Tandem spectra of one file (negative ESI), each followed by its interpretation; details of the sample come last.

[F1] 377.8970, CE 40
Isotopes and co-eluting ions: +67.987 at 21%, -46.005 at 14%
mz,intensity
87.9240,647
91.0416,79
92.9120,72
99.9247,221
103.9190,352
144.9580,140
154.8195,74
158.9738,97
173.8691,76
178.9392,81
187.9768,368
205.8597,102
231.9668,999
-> Reads as inorganic or metal-containing ion. Estimated probability 0.65. Elutes at 2.0 min.

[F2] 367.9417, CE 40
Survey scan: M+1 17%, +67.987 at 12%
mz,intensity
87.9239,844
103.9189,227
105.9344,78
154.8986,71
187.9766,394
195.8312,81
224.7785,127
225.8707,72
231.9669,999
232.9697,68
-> Reads as inorganic or metal-containing ion. Estimated probability 0.80. Elutes at 2.0 min.

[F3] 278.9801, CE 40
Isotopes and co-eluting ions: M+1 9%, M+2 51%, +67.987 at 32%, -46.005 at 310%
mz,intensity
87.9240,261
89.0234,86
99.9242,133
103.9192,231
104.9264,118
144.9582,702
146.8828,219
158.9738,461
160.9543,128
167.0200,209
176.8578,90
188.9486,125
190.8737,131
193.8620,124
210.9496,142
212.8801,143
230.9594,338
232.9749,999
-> Reads as inorganic or metal-containing ion. Estimated probability 0.65. Elutes at 2.0 min.

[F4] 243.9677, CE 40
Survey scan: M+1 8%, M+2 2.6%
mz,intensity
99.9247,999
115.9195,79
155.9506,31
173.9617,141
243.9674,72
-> Reads as inorganic or metal-containing ion. Estimated probability 0.80. Elutes at 2.0 min.

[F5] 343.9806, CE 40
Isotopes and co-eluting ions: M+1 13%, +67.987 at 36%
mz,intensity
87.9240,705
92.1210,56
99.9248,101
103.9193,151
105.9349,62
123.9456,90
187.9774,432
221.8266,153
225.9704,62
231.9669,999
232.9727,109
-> Reads as inorganic or metal-containing ion. Estimated probability 0.65. Elutes at 2.0 min.

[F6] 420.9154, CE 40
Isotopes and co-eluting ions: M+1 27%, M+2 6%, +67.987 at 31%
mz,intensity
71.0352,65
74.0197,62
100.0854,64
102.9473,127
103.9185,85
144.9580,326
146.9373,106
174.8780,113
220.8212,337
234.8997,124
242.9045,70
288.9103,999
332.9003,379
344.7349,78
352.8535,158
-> Reads as inorganic or metal-containing ion. Estimated probability 0.65. Elutes at 2.0 min.

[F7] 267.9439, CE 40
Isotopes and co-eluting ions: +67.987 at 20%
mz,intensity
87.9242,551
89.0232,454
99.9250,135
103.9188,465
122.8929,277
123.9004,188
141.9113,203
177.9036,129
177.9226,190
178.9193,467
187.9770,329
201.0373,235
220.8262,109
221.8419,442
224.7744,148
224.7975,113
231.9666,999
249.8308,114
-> Reads as inorganic or metal-containing ion. Estimated probability 0.65. Elutes at 2.0 min.

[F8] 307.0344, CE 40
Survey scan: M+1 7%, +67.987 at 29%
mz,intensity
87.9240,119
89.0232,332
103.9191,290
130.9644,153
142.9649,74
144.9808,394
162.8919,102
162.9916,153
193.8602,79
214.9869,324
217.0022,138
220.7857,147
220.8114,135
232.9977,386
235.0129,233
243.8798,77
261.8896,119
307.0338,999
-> Precursor loses C6H10O5 to 144.9808. Elutes at 2.0 min.

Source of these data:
Organism: Edwardsiella tarda
Instrument: Agilent 6470A
Time: 5 h
Strain: ATCC 15947
Material: Bacterial cells
Medium: M9 minimal medium
Treatment: control (no arginine)
Run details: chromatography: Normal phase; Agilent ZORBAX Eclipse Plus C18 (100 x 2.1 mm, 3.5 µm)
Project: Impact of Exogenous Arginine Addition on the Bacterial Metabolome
